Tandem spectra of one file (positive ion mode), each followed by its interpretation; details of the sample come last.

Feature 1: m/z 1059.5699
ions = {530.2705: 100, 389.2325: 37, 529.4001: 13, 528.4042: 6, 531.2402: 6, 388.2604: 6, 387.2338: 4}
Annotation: Best ion formula, uncertain: C52H89N2O16P2+. This ion alone may not settle the call. Some main peaks are unassigned, so the spectrum may be mixed. Observed at 16.3 min.

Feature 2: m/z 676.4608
ions = {573.4357: (100, "C32H61O8+"), 659.4664: 33, 291.2009: 28, 335.2521: 15, 447.3008: 13, 219.1024: 8, 533.3515: 6, 529.4628: 6, 247.2135: 6, 658.3591: 5, 235.1419: 4, 317.2761: 4}
Annotation: [M+NH4]+ of C35H62O11; a weak lead is CCCCCCCCCc1ccc(OCCOCCOCCOCCOCCOCCOCCOCCOCCOCC=O)cc1 or something close to it. A better scan would help confirm this. (p = 0.52). Observed at 15.8 min.
Structure candidates for C35H62O11 [M+NH4]+, most likely first: CCCCCCCCCc1ccc(OCCOCCOCCOCCOCCOCCOCCOCCOCCC(=O)OC)cc1 (30%); CCCCCCCCCc1ccc(OCCOCCOCCOCCOCCOCCOCCOCCOCCOC(C)=O)cc1 (15%); CCCCCCCCCc1ccc(OCCOCCOCCOCCOCCOCCOCCOCCOCCOCC=O)cc1 (4%); something else (51%)

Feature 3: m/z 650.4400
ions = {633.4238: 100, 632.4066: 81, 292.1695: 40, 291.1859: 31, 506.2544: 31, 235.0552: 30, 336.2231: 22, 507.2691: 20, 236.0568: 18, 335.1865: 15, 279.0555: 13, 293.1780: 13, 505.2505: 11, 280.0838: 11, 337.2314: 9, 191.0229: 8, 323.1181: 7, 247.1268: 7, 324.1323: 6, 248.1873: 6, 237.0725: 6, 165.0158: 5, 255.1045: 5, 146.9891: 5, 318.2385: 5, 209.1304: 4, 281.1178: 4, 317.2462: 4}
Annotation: Best ion formula, uncertain: C40H60NO6+. A better scan would help confirm this. Observed at 16.1 min.

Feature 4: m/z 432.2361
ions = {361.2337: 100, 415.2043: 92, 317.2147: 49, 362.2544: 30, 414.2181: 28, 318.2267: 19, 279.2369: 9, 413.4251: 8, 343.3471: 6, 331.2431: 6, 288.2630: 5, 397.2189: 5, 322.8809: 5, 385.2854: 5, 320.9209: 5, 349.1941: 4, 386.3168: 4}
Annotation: Best ion formula, uncertain: C24H34NO6+. A better scan would help confirm this. Observed at 15.8 min.

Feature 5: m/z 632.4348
ions = {529.3585: (100, "C28H51NO8+•"), 615.3676: 45, 291.1439: (24, "C13H23O7+"), 403.1921: 19, 335.1906: 18, 614.3701: 12, 489.2328: 10, 597.3749: 9, 219.0691: 8, 559.2958: 8, 602.3353: 5, 530.3694: (4, "C28H52NO8+"), 247.1262: 4, 541.2267: 4}
Annotation: Best ion formula, uncertain: C33H62NO10+. A better scan would help confirm this. (p = 0.85). Observed at 16.2 min.

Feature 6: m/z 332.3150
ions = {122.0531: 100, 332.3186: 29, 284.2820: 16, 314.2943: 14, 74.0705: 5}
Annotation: Composition C19H42NO3+; not identified further. A better scan would help confirm this. Some main peaks are unassigned, so the spectrum may be mixed. Observed at 16.2 min.

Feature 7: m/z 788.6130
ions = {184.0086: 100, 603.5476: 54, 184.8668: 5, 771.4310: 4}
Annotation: Best ion formula, uncertain: C44H87NO8P+. Observed at 16.4 min.

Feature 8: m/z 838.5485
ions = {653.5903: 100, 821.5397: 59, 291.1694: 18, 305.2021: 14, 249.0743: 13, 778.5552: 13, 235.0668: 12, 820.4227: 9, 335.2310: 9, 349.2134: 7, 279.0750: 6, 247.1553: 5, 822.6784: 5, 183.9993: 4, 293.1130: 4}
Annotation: Best ion formula, uncertain: C42H80NO15+. A better scan would help confirm this. Observed at 15.9 min.

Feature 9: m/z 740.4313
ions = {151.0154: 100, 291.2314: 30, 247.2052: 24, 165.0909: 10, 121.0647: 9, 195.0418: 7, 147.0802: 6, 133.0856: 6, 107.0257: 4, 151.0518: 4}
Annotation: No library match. Tentative formulas, best first: C35H67NO13P+, score 0.21. Low-mass fragments fit 121.0647 C8H9O+. Observed at 16.4 min.

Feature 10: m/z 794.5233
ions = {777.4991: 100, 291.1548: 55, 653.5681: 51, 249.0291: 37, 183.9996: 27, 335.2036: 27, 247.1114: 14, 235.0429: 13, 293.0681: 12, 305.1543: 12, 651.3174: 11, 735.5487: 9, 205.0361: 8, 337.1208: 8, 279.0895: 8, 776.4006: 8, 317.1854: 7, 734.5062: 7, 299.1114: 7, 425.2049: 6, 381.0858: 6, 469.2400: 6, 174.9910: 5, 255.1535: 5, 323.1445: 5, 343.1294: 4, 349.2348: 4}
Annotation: Composition C40H76NO14+; not identified further. A better scan would help confirm this. Observed at 16.0 min.

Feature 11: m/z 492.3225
ions = {475.2966: (100, "C28H44O4P+ loss of NH3"), 483.8643: 30, 436.2327: 27, 421.2994: 14, 474.3511: 11, 422.3014: 7, 435.2409: 6}
Annotation: Best ion formula, uncertain: C28H47NO4P+. This ion alone may not settle the call. (p = 0.62). Observed at 16.3 min.

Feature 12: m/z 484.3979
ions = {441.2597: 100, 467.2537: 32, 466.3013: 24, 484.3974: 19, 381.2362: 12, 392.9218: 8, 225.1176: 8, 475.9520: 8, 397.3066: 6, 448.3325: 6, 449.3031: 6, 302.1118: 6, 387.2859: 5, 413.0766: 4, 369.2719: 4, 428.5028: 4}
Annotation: Best ion formula, uncertain: C28H54NO5+. A better scan would help confirm this. Some main peaks are unassigned, so the spectrum may be mixed. Observed at 16.4 min.

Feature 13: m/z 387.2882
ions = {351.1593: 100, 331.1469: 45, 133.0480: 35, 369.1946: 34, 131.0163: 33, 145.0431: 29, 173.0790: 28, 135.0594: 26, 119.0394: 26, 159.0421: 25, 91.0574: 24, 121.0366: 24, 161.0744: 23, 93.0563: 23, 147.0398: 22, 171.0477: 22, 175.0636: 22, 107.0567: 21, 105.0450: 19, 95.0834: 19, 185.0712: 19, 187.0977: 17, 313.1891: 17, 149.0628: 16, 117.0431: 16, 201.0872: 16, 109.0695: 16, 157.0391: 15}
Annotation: Composition C25H39O3+; not identified further. A better scan would help confirm this. Some main peaks are unassigned, so the spectrum may be mixed. Observed at 16.2 min.

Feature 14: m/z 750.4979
ions = {117.0544: (100, "C5H9O3+ (*CCOCC(=O)OC)"), 291.2312: (47, "C19H31O2+ (*CCOCCOc1ccc(CCCCCCCCC)cc1)"), 103.0388: (39, "C4H7O3+ (*COCC(=O)OC)"), 247.2050: (39, "C17H27O+ (*CCOc1ccc(CCCCCCCCC)cc1)"), 161.0804: (18, "C7H13O4+ (*CCOCCOCC(=O)OC)"), 184.0729: (16, "C9H12O4+•"), 133.0856: (15, "C6H13O3+"), 165.0907: (15, "C10H13O2+"), 121.0646: (14, "C8H9O+"), 147.0800: (13, "C10H11O+"), 305.2469: (10, "C20H33O2+"), 261.2208: (9, "C18H29O+"), 387.2880: (7, "C25H39O3+"), 149.0957: (6, "C10H13O+"), 209.1167: (6, "C12H17O3+"), 249.1327: (5, "C11H21O6+ (*CCOCCOCCOCCOCC(=O)OC)"), 273.2209: (5, "C19H29O+"), 163.1114: (4, "C11H15O+")}
Annotation: Likely CCCCCCCCCc1ccc(OCCOCCOCCOCCOCCOCCOCCOCCOCCOCCOCC(=O)OC)cc1 (C38H68O13, [M+NH4]+). Class: Phenol ethers. (p = 0.72). Observed at 16.3 min.
Structure candidates for C38H68O13 [M+NH4]+, most likely first: CCCCCCCCCc1ccc(OCCOCCOCCOCCOCCOCCOCCOCCOCCOCCOCC(=O)OC)cc1 (72%); CCCCCCCCCc1ccc(OCCOCCOCCOCCOCCOCCOCCOCCOCCOCCOCCC(=O)O)cc1 (5%); something else (23%)

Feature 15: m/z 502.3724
ions = {121.0645: (100, "C8H9O+"), 133.0854: 88, 165.0905: (69, "C10H13O2+"), 247.2047: (61, "C17H27O+"), 291.2309: 48, 147.0799: (26, "C10H11O+"), 209.1163: (14, "C12H17O3+"), 177.1117: 12, 119.0852: (10, "C9H11+"), 135.0799: (10, "C9H11O+"), 361.2715: 10, 149.0954: (10, "C10H13O+"), 93.0696: (10, "C7H9+"), 129.0540: (6, "C6H9O3+"), 91.0541: (6, "C7H7+"), 95.0852: (5, "C7H11+"), 163.1105: (5, "C11H15O+"), 105.0695: (5, "C8H9+"), 203.1785: (5, "C15H23+"), 121.1001: (4, "C9H13+"), 359.2070: (4, "C18H31O7+")}
Annotation: [M+NH4]+ of C27H48O7; a weak lead is CCCCCCCCCc1ccc(OCCOCCOCCOCCOCCOCCO)cc1 or something close to it. Class: Benzene and substituted derivatives. (p = 0.51). Observed at 16.3 min.
Structure candidates for C27H48O7 [M+NH4]+, most likely first: CCCCCCCCCc1ccc(OCCOCCOCCOCCOCCOCCO)cc1 (37%); CCCCCCC(C)(C)c1ccc(OCCOCCOCCOCCOCCOCCO)cc1 (29%); CCC(C)CCC(CC)c1ccc(OCCOCCOCCOCCOCCOCCO)cc1 (4%); something else (30%)

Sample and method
Organism or sample type: Homo sapiens
MS platform: LTQ Orbitrap Velos
Preparation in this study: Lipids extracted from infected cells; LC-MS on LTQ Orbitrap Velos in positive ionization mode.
Sample metadata: treatment: icSARS-CoV infection; time: 72 h post-infection; strain: 2B4; material: cells; method: lipidomics, positive ionization, LTQ Orbitrap Velos; dose: MOI 5
Project: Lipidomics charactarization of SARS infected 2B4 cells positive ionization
